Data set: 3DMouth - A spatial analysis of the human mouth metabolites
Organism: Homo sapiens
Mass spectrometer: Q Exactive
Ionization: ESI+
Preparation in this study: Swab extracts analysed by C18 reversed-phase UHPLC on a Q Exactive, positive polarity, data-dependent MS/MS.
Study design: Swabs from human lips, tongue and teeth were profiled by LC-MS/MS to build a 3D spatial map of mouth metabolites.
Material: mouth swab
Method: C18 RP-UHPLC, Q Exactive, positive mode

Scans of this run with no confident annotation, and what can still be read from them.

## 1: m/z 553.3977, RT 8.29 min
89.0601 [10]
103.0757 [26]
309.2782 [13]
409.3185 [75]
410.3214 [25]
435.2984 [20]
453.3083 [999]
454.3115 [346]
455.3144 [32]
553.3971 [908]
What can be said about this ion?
Ion C32H54N2NaO4+, likely [M+Na]+ of C32H54N2O4; structure open. This ion alone may not settle the call. (p = 0.84).
Peak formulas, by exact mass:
  453.3083 C26H42N2NaO3+
  553.3971 precursor

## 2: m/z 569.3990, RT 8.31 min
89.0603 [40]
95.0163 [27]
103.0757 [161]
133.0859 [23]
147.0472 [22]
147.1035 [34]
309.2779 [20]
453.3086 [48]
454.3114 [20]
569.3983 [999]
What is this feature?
Ion formula probably C32H54N2NaO5+. This ion alone may not settle the call. (p = 0.59).
Peak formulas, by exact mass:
  103.0757 C5H11O2+
  147.1035 C7H15O3+
  453.3086 C26H42N2NaO3+
  569.3983 precursor

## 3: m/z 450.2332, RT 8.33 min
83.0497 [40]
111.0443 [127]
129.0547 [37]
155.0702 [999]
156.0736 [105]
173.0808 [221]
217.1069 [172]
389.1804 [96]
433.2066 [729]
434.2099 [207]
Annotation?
Likely 1,4,7,14,17,20-hexaoxacyclohexacosane-8,13,21,26-tetrone, O=C1CCCCC(=O)OCCOCCOC(=O)CCCCC(=O)OCCOCCO1 (C20H32O10, [M+NH4]+). Class: Carboxylic acids and derivatives. (p = 0.74).
Peak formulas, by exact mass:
  83.0497 C5H7O+
  111.0443 C6H7O2+
  217.1069 C10H17O5+
  389.1804 C18H29O9+ (C2H7NO lost)
  433.2066 C20H33O10+ (NH3 lost)
Structure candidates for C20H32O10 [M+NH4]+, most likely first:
  1,4,7,14,17,20-hexaoxacyclohexacosane-8,13,21,26-tetrone, O=C1CCCCC(=O)OCCOCCOC(=O)CCCCC(=O)OCCOCCO1 0.74
  other 0.26

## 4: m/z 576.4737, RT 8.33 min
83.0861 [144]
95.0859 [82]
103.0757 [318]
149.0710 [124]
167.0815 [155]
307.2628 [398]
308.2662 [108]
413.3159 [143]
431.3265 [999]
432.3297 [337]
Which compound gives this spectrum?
Low-mass fragments fit 83.0861 C6H11+. No confident formula. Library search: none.

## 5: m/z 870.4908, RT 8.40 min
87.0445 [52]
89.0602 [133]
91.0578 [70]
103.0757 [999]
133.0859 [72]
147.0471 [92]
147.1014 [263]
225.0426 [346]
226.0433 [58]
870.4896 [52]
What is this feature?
Low-mass fragments fit 89.0602 C4H9O2+, 87.0445 C4H7O2+. No confident formula. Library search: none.

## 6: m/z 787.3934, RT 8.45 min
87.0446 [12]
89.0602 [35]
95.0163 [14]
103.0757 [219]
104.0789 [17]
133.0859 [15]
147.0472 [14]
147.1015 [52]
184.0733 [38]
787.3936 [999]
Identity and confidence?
Low-mass fragments fit 89.0602 C4H9O2+, 87.0446 C4H7O2+. Possible markers: 89.0602 (polyethylene glycol unit). No confident formula. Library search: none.

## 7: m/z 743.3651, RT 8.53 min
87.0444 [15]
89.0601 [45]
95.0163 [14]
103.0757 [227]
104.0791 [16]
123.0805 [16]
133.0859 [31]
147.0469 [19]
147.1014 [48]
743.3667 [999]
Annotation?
Low-mass fragments fit 89.0601 C4H9O2+, 87.0444 C4H7O2+. Possible markers: 89.0601 (polyethylene glycol unit). No confident formula. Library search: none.

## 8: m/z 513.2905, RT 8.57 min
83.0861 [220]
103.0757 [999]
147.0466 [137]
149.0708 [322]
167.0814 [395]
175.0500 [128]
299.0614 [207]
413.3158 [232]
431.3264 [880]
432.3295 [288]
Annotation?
Ion formula probably C23H45O12+. The call may need more than this one scan. Much of the strong signal is not assigned to this ion.

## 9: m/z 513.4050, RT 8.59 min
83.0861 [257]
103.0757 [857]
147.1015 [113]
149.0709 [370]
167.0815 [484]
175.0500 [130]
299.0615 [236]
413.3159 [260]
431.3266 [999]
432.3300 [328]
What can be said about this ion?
Ion formula probably C32H53N2O3+. (p = 0.60).
Peak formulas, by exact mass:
  83.0861 C6H11+
  103.0757 C5H11O2+
  147.1015 C7H15O3+
  149.0709 C8H9N2O+
  167.0815 C8H11N2O2+
  175.0500 C9H7N2O2+
  413.3159 C26H41N2O2+
  431.3266 C26H43N2O3+ (C6H10 lost)

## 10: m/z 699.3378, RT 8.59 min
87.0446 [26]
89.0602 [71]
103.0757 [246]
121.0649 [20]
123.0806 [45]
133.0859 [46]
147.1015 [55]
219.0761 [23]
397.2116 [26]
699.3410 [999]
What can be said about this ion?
Low-mass fragments fit 89.0602 C4H9O2+, 87.0446 C4H7O2+. Possible markers: 89.0602 (polyethylene glycol unit). No confident formula. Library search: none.

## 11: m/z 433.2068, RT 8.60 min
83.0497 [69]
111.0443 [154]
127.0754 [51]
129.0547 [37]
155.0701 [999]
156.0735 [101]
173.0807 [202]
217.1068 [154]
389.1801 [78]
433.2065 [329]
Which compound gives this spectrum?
[M+H]+ of C20H32O10; best candidate, uncertain: 1,4,7,14,17,20-hexaoxacyclohexacosane-8,13,21,26-tetrone, O=C1CCCCC(=O)OCCOCCOC(=O)CCCCC(=O)OCCOCCO1. Class: Carboxylic acids and derivatives. (p = 0.67).
Peak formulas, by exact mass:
  83.0497 C5H7O+
  111.0443 C6H7O2+
  127.0754 C7H11O2+
  217.1068 C10H17O5+
  389.1801 C18H29O9+ (C2H4O lost)
  433.2065 precursor
Structure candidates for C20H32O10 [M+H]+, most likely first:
  1,4,7,14,17,20-hexaoxacyclohexacosane-8,13,21,26-tetrone, O=C1CCCCC(=O)OCCOCCOC(=O)CCCCC(=O)OCCOCCO1 0.67
  other 0.33

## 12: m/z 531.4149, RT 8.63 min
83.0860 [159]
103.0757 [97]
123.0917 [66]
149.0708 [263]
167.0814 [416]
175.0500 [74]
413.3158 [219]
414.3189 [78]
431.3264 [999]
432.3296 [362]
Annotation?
Ion C32H55N2O4+, likely [M+H]+ of C32H54N2O4; structure open. (p = 0.89).
Peak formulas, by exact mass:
  83.0860 C6H11+
  103.0757 C5H11O2+
  123.0917 C7H11N2+
  149.0708 C8H9N2O+
  167.0814 C8H11N2O2+
  175.0500 C9H7N2O2+
  413.3158 C26H41N2O2+
  431.3264 C26H43N2O3+

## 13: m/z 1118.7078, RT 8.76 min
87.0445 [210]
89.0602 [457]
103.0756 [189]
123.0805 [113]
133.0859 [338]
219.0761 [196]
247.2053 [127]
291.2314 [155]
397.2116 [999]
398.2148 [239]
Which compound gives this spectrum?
Low-mass fragments fit 89.0602 C4H9O2+, 87.0445 C4H7O2+. Possible markers: 89.0602 (polyethylene glycol unit). No confident formula. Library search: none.

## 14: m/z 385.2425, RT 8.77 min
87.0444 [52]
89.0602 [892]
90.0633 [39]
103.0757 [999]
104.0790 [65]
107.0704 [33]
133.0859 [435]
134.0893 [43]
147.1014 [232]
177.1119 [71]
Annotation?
[M+H]+ of C17H36O9; a weak lead is COCCOCCOCCOCCOCCOCCOCCOCCO or something close to it. Class: Organooxygen compounds. (p = 0.51).
Peak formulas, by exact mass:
  87.0444 C4H7O2+
  89.0602 C4H9O2+
  103.0757 C5H11O2+
  147.1014 C7H15O3+
  177.1119 C8H17O4+
Structure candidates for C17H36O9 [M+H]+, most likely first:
  COCCOCCOCCOCCOCCOCCOCCOCCO 0.39
  other 0.61

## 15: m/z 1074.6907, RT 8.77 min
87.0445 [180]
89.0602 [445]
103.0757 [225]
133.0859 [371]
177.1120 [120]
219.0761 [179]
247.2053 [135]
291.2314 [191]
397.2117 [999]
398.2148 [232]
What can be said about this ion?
Low-mass fragments fit 89.0602 C4H9O2+, 87.0445 C4H7O2+. Possible markers: 89.0602 (polyethylene glycol unit). No confident formula. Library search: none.

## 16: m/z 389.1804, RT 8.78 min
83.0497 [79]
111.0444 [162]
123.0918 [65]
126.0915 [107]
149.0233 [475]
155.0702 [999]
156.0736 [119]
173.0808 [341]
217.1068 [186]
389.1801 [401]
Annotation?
[M+H]+ of C18H28O9; best candidate, uncertain: 1,4,7,14,17-pentaoxacyclotricosane-8,13,18,23-tetrone, O=C1CCCCC(=O)OCCOC(=O)CCCCC(=O)OCCOCCO1. (p = 0.65).
Peak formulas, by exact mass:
  83.0497 C5H7O+
  111.0444 C6H7O2+
  149.0233 C8H5O3+
  217.1068 C10H17O5+
  389.1801 precursor
Structure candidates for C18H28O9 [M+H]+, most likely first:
  1,4,7,14,17-pentaoxacyclotricosane-8,13,18,23-tetrone, O=C1CCCCC(=O)OCCOC(=O)CCCCC(=O)OCCOCCO1 0.65
  other 0.35

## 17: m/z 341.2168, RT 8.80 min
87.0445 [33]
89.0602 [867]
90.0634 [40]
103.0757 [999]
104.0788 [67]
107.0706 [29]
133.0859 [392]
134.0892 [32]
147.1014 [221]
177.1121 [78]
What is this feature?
[M+H]+ of C15H32O8; a weak lead is COCCOCCOCCOCCOCCOCCOCCO or something close to it. (p = 0.52).
Peak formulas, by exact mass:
  89.0602 C4H9O2+
  103.0757 C5H11O2+
  147.1014 C7H15O3+
  177.1121 C8H17O4+
Structure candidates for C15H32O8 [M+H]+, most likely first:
  COCCOCCOCCOCCOCCOCCOCCO 0.41
  other 0.59

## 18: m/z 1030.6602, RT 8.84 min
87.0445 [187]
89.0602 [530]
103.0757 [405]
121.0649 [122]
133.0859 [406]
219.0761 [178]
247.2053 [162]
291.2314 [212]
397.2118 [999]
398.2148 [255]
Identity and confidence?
Low-mass fragments fit 89.0602 C4H9O2+, 87.0445 C4H7O2+. Possible markers: 89.0602 (polyethylene glycol unit). No confident formula. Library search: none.

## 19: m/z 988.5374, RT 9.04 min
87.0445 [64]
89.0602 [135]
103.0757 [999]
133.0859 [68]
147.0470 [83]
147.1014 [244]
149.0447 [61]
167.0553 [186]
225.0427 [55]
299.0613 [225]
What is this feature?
Low-mass fragments fit 89.0602 C4H9O2+, 87.0445 C4H7O2+. No confident formula. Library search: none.

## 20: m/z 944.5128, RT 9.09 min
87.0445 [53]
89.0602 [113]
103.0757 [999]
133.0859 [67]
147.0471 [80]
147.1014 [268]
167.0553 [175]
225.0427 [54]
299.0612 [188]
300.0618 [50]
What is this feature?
Low-mass fragments fit 89.0602 C4H9O2+, 87.0445 C4H7O2+. No confident formula. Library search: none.

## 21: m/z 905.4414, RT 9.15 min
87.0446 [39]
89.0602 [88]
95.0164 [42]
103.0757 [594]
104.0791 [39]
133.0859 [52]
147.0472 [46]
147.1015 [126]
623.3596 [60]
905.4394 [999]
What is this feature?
Low-mass fragments fit 89.0602 C4H9O2+, 87.0446 C4H7O2+. No confident formula. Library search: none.

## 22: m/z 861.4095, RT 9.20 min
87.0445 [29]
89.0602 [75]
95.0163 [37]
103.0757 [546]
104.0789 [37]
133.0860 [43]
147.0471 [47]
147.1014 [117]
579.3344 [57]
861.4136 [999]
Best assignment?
Low-mass fragments fit 89.0602 C4H9O2+, 87.0445 C4H7O2+. No confident formula. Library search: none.

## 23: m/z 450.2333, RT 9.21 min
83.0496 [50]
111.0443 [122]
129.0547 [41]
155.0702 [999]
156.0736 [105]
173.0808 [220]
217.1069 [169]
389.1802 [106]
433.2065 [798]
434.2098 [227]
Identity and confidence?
Likely 1,4,7,14,17,20-hexaoxacyclohexacosane-8,13,21,26-tetrone, O=C1CCCCC(=O)OCCOCCOC(=O)CCCCC(=O)OCCOCCO1 (C20H32O10, [M+NH4]+). (p = 0.74).
Peak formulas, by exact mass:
  83.0496 C5H7O+
  111.0443 C6H7O2+
  129.0547 C6H9O3+
  217.1069 C10H17O5+
  389.1802 C18H29O9+ (C2H7NO lost)
  433.2065 C20H33O10+ (NH3 lost)
Structure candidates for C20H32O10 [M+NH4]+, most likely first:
  1,4,7,14,17,20-hexaoxacyclohexacosane-8,13,21,26-tetrone, O=C1CCCCC(=O)OCCOCCOC(=O)CCCCC(=O)OCCOCCO1 0.74
  other 0.26

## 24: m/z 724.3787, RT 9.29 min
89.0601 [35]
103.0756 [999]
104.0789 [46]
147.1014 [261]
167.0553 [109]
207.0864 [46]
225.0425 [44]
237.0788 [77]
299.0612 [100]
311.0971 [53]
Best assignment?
Tentative formulas, best first: C33H58NO16+, score 0.21. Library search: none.

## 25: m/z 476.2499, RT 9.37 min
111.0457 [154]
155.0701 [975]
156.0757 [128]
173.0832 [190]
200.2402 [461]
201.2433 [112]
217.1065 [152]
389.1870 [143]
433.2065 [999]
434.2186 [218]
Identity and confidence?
Tentative formulas, best first: C22H38NO10+, score 0.33. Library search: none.

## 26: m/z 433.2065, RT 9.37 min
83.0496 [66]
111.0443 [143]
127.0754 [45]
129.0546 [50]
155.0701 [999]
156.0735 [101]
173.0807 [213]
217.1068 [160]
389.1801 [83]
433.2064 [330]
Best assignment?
[M+H]+ of C20H32O10; best candidate, uncertain: 1,4,7,14,17,20-hexaoxacyclohexacosane-8,13,21,26-tetrone, O=C1CCCCC(=O)OCCOCCOC(=O)CCCCC(=O)OCCOCCO1. Class: Carboxylic acids and derivatives. (p = 0.67).
Peak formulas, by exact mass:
  83.0496 C5H7O+
  111.0443 C6H7O2+
  127.0754 C7H11O2+
  129.0546 C6H9O3+
  217.1068 C10H17O5+
  389.1801 C18H29O9+ (C2H4O lost)
  433.2064 precursor
Structure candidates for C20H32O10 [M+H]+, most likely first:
  1,4,7,14,17,20-hexaoxacyclohexacosane-8,13,21,26-tetrone, O=C1CCCCC(=O)OCCOCCOC(=O)CCCCC(=O)OCCOCCO1 0.67
  other 0.33

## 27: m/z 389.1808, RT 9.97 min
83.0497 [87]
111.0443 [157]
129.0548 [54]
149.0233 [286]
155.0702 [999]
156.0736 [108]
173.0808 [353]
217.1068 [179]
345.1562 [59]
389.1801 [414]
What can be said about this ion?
[M+H]+ of C18H28O9; best candidate, uncertain: 1,4,7,14,17-pentaoxacyclotricosane-8,13,18,23-tetrone, O=C1CCCCC(=O)OCCOC(=O)CCCCC(=O)OCCOCCO1. (p = 0.65).
Peak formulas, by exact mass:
  83.0497 C5H7O+
  111.0443 C6H7O2+
  129.0548 C6H9O3+
  149.0233 C8H5O3+
  217.1068 C10H17O5+
  345.1562 C16H25O8+ (C2H4O lost)
  389.1801 precursor
Structure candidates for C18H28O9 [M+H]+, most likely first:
  1,4,7,14,17-pentaoxacyclotricosane-8,13,18,23-tetrone, O=C1CCCCC(=O)OCCOC(=O)CCCCC(=O)OCCOCCO1 0.65
  other 0.35

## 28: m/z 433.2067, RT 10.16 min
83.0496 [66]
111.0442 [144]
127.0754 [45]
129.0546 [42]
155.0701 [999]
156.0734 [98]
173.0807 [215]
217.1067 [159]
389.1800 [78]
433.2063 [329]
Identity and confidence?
[M+H]+ of C20H32O10; best candidate, uncertain: 1,4,7,14,17,20-hexaoxacyclohexacosane-8,13,21,26-tetrone, O=C1CCCCC(=O)OCCOCCOC(=O)CCCCC(=O)OCCOCCO1. (p = 0.67).
Peak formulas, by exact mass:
  83.0496 C5H7O+
  111.0442 C6H7O2+
  127.0754 C7H11O2+
  129.0546 C6H9O3+
  217.1067 C10H17O5+
  389.1800 C18H29O9+ (C2H4O lost)
  433.2063 precursor
Structure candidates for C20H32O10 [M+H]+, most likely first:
  1,4,7,14,17,20-hexaoxacyclohexacosane-8,13,21,26-tetrone, O=C1CCCCC(=O)OCCOCCOC(=O)CCCCC(=O)OCCOCCO1 0.67
  other 0.33

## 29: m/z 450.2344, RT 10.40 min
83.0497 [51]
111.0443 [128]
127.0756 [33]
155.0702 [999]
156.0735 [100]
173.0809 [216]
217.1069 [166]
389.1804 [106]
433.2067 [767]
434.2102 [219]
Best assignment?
Likely 1,4,7,14,17,20-hexaoxacyclohexacosane-8,13,21,26-tetrone, O=C1CCCCC(=O)OCCOCCOC(=O)CCCCC(=O)OCCOCCO1 (C20H32O10, [M+NH4]+). Class: Carboxylic acids and derivatives. (p = 0.74).
Peak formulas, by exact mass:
  83.0497 C5H7O+
  111.0443 C6H7O2+
  217.1069 C10H17O5+
  389.1804 C18H29O9+ (C2H7NO lost)
  433.2067 C20H33O10+ (NH3 lost)
Structure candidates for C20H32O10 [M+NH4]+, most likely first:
  1,4,7,14,17,20-hexaoxacyclohexacosane-8,13,21,26-tetrone, O=C1CCCCC(=O)OCCOCCOC(=O)CCCCC(=O)OCCOCCO1 0.74
  other 0.26

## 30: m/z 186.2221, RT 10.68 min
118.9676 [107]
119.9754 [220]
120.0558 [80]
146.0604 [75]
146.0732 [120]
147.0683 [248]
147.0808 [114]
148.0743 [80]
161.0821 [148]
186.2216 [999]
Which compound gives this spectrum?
Ion formula probably C12H28N+. May be an in-source fragment.

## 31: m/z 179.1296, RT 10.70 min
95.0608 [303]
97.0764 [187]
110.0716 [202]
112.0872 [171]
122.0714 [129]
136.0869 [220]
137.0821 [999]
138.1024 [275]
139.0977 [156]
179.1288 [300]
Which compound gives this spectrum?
The ion is C9H15N4+. A better scan would help confirm this. (p = 0.97).
Peak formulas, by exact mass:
  95.0608 C5H7N2+ (C4H8N2 lost)
  97.0764 C5H9N2+ (C4H6N2 lost)
  110.0716 C5H8N3+ (C4H7N lost)
  112.0872 C5H10N3+ (C4H5N lost)
  122.0714 C6H8N3+ (C3H7N lost)
  136.0869 C7H10N3+ (C2H5N lost)
  137.0821 C6H9N4+ (C3H6 lost)
  138.1024 C7H12N3+ (C2H3N lost)
  139.0977 C6H11N4+ (C3H4 lost)
  179.1288 precursor

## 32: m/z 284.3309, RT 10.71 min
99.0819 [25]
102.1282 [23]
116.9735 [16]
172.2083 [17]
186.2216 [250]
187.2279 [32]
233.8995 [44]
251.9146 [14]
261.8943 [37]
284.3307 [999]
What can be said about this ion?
Ion formula probably C19H42N+. A better scan would help confirm this. (p = 0.81).
Peak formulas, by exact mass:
  102.1282 C6H16N+
  172.2083 C11H26N+
  186.2216 C12H28N+ (C7H14 lost)
  284.3307 precursor

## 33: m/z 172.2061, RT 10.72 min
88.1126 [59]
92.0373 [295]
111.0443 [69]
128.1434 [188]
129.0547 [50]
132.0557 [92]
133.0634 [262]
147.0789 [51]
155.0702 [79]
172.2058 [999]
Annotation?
Ion formula probably C11H26N+. A better scan would help confirm this.

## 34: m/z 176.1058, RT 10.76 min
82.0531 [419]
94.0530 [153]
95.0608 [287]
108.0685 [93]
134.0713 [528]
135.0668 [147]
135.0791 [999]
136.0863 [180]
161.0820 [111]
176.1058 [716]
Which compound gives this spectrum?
Ion formula probably C11H14NO+. A better scan would help confirm this.
